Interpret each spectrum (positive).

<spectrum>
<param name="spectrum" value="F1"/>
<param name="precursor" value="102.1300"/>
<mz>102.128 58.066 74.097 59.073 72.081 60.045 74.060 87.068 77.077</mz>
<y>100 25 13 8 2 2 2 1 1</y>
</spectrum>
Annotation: Ion C6H16N+, likely [M+H]+ of C6H15N; structure open. Confidence 0.86. It comes off at 14.1 min.
Peak formulas, by exact mass: 102.128 C6H16N+ (precursor); 74.097 C4H12N+; 72.081 C4H10N+; 58.066 C3H8N+
Chance of each structure for C6H15N [M+H]+: 0.31 Triethylamine, CCN(CC)CC; 0.23 hexylamine, CCCCCCN; 0.06 methanidyl(pentan-2-yl)azanium, [CH2-][NH2+]C(C)CCC; 0.03 N,N-dimethylbutylamine, CCCCN(C)C; 0.37 not listed

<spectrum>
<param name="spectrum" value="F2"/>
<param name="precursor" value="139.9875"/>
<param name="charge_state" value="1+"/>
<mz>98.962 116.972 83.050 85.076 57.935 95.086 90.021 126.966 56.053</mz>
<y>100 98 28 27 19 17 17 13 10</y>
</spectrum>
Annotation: Not annotated. It comes off at 14.1 min.

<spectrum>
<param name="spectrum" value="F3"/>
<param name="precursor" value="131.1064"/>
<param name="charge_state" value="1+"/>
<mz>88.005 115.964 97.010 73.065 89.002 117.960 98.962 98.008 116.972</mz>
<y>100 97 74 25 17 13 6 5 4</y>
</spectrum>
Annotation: Tentative composition C7H15O2+. Possibly formed in the source. Some main peaks are unassigned, so the spectrum may be mixed. It comes off at 14.1 min.

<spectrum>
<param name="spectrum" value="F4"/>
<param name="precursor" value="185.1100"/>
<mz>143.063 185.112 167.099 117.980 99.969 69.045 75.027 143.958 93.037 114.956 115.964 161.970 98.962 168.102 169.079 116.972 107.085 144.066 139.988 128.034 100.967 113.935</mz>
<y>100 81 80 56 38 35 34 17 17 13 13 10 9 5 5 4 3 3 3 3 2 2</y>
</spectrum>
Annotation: Mass differences fit H2O to 167.099, C3H6 to 143.063. By mass alone: 69.045 C3H5N2+. It comes off at 14.1 min.

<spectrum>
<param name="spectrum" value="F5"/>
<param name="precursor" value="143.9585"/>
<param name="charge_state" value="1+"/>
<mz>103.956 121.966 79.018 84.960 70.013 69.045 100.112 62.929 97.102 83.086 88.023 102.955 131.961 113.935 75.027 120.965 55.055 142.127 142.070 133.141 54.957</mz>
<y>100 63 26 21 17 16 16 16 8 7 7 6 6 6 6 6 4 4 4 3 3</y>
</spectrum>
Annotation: Unknown. It comes off at 14.1 min.

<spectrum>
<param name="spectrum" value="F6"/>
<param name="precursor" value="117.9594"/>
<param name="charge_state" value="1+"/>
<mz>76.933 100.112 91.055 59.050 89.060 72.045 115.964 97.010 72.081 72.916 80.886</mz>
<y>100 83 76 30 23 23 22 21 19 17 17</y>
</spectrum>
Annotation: Unassigned. It comes off at 14.2 min.

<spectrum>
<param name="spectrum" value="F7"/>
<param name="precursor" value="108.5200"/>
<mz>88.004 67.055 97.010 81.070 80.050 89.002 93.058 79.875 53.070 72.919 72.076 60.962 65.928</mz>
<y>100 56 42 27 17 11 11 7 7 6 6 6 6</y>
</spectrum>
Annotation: Not annotated. It comes off at 14.2 min.

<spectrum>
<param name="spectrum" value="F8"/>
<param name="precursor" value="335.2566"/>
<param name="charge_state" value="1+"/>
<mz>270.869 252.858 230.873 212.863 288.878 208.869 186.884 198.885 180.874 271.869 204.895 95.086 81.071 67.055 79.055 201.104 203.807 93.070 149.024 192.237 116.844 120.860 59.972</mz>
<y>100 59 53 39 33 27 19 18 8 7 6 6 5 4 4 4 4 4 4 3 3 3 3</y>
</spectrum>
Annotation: Tentative composition C21H35O3+. This spectrum alone may not be enough to confirm it. Some main peaks are unassigned, so the spectrum may be mixed. It comes off at 14.2 min.

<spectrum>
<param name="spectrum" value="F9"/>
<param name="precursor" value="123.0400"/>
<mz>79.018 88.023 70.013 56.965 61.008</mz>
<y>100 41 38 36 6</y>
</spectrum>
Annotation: Reads as magnesium adduct ion (MgC4H7N2O+). Confidence 0.75. It comes off at 14.2 min.

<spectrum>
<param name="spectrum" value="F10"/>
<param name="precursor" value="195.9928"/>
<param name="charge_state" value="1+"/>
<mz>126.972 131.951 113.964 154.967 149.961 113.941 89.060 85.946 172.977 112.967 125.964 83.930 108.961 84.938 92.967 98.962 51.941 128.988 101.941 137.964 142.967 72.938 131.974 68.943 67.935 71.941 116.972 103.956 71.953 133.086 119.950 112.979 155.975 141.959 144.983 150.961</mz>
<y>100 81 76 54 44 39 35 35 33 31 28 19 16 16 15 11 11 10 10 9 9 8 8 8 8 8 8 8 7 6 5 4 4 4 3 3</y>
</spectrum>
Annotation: Likely inorganic or metal-containing ion. Confidence 0.80. It comes off at 14.2 min.

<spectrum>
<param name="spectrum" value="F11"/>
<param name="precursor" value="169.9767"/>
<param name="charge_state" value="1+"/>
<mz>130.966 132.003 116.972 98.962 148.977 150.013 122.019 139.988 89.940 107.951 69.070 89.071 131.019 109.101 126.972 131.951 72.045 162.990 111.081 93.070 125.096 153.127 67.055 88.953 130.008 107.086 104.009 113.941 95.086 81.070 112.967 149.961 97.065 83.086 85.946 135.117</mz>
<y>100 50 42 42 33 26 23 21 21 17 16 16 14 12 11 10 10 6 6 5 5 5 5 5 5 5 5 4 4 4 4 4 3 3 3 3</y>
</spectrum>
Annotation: Reads as iron adduct ion (FeC4H6N2O2+). Confidence 0.97. It comes off at 14.2 min.

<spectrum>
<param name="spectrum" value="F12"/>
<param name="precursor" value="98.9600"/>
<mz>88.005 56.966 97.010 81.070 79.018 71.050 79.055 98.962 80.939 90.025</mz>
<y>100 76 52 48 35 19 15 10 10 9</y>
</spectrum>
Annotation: Not annotated. It comes off at 14.2 min.

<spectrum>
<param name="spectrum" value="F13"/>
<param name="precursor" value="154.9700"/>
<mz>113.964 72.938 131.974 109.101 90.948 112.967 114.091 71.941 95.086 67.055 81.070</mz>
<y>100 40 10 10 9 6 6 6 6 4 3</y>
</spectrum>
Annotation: Likely inorganic or metal-containing ion. Confidence 0.80. It comes off at 14.2 min.

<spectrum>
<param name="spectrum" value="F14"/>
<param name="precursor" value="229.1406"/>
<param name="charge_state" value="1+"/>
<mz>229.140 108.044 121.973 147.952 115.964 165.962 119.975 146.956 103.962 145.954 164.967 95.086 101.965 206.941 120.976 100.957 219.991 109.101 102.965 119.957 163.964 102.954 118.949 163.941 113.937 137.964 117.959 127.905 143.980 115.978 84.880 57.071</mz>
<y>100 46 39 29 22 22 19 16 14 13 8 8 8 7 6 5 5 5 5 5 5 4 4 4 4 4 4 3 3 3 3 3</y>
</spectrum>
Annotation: Likely inorganic or metal-containing ion. Confidence 0.80. It comes off at 14.2 min.

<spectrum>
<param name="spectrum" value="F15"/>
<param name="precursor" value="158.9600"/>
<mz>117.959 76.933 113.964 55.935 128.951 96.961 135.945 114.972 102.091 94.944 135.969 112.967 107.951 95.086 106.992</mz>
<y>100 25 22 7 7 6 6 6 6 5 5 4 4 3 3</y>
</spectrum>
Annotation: Likely inorganic or metal-containing ion. Confidence 0.80. It comes off at 14.2 min.

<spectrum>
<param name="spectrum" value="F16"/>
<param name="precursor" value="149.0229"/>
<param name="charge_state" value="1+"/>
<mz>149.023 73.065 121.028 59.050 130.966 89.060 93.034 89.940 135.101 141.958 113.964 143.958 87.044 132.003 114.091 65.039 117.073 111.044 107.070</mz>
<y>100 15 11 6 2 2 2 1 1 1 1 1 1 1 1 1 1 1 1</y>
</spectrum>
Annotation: The ion is C8H5O3+. A better scan would help confirm this. It comes off at 14.3 min.

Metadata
Listed for the study as a whole: Bacteria, Fungi
Instrument: Q Exactive Plus
Material: building material coupon swab
Setting: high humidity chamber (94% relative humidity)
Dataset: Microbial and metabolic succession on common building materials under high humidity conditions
Tags: metabolomics, built environment
